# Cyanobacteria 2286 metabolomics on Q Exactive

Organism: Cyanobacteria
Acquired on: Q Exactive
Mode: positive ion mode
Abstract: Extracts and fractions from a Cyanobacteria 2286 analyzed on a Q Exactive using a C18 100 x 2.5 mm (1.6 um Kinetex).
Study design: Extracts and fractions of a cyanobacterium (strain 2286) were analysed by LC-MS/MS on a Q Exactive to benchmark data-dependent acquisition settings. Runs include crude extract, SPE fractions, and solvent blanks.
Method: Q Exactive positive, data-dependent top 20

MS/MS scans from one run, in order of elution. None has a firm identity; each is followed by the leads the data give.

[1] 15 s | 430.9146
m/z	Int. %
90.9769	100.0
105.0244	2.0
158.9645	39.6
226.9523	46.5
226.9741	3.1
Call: Probably not a sample metabolite as such: salt cluster ion, C6H6O12Na7+. Estimated probability 0.84.

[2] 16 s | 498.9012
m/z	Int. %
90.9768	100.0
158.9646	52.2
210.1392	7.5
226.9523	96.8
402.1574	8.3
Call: Probably not a sample metabolite as such: salt cluster ion, C7H3O10F6Na6+. Estimated probability 0.96.

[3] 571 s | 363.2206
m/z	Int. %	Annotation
55.0186	21.6	C3H3O+
57.0705	79.9	C4H9+
71.0860	46.7	C5H11+
73.0288	100.0	C3H5O2+
85.1014	32.9	C6H13+
99.1172	5.8	C7H15+
105.0006	94.9	C3H5O2S+
159.0135	4.4
164.8124	5.0
177.0226	18.0	C6H9O4S+
209.8716	5.2
Call: Best ion formula, uncertain: C18H35O5S+. Estimated probability 0.80.
Structure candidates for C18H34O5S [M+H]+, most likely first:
  CCCCCCCCCCCCOC(=O)CCS(=O)CCC(=O)O (in silico) (17%)
  other (83%)

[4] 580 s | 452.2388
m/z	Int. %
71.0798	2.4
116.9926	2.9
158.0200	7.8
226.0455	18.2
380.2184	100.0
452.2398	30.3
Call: Ranked ion formulas (unconfirmed): C22H34N3O7+ (score 0.14, explains 92%). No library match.

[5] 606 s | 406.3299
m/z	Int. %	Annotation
50.0408	3.3
50.9791	3.0
80.8677	4.2
80.8750	10.7
80.8798	7.0
223.8139	3.4
360.3246	76.5	C22H43NNaO+
389.9294	3.9
406.3301	100.0	C23H45NNaO3+ (precursor)
Call: Best ion formula, uncertain: C23H45NNaO3+. This scan alone may not settle the call. Estimated probability 0.82.
Structure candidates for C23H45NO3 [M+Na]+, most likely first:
  11-(dodecanoylamino)undecanoic acid, CCCCCCCCCCCC(=O)NCCCCCCCCCCC(=O)O (5%)
  Serinolamide A, CCCCCCCCCCCCCC=CCCC(=O)N(C)C(CO)COC (3%)
  other (92%)

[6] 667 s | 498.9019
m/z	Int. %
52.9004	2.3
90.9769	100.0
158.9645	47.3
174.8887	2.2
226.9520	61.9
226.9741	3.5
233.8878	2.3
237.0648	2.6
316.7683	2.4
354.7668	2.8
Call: Probably not a sample metabolite as such: salt cluster ion, C7H3O10F6Na6+. Estimated probability 0.96.

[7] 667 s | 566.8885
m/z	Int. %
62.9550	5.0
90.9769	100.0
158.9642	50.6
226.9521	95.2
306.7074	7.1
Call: Reads as inorganic or metal-containing ion. Estimated probability 0.80.
